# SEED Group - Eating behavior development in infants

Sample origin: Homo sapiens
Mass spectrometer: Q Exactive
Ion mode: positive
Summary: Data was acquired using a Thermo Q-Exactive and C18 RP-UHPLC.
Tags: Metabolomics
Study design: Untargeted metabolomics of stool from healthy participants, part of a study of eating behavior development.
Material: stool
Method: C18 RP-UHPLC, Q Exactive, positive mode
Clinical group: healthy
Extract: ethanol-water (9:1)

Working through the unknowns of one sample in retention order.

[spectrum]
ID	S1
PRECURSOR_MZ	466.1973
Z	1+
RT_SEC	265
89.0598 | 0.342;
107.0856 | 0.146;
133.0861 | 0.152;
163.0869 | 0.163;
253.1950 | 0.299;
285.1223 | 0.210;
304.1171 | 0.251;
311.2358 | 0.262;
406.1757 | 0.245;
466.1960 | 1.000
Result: Best ion formula, uncertain: C25H28N3O6+. A better scan would help confirm this. Estimated probability 0.70.
Peak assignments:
  107.0856 C8H11+
  163.0869 C9H11N2O+
  253.1950 C19H25+
  285.1223 C16H17N2O3+
  304.1171 C16H18NO5+
  406.1757 C23H24N3O4+ loss of C2H4O2
  466.1960 C25H28N3O6+ (precursor)

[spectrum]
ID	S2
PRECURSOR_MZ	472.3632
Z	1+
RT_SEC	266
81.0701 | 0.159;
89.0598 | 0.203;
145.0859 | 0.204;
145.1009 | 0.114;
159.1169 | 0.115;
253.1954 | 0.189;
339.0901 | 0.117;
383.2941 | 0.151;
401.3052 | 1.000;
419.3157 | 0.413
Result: C26H50NO6+; most likely C26H46O6 as [M+NH4]+. No structure assigned. Class: Steroids and steroid derivatives. Estimated probability 0.86.
Peak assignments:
  81.0701 C6H9+
  145.0859 C7H13O3+
  145.1009 C11H13+
  159.1169 C12H15+
  253.1954 C19H25+
  383.2941 C26H39O2+ loss of H11NO4
  401.3052 C26H41O3+ loss of H9NO3
  419.3157 C26H43O4+ loss of 2 H2O + NH3
Possible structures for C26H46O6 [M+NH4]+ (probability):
  44% 27-Norcholestanehexol, CC(CCC(O)C(O)CO)C1CCC2C3C(O)CC4CC(O)CCC4(C)C3CC(O)C12C
  56% other

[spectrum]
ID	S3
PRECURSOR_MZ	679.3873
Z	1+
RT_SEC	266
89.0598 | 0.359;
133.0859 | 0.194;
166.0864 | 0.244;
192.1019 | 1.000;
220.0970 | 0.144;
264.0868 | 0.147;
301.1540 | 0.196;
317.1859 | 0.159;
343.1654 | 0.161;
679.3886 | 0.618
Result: Best ion formula, uncertain: C31H60NaO14+. Another ion of the same compound would help confirm this. Some main peaks are unassigned, so the spectrum may be mixed.
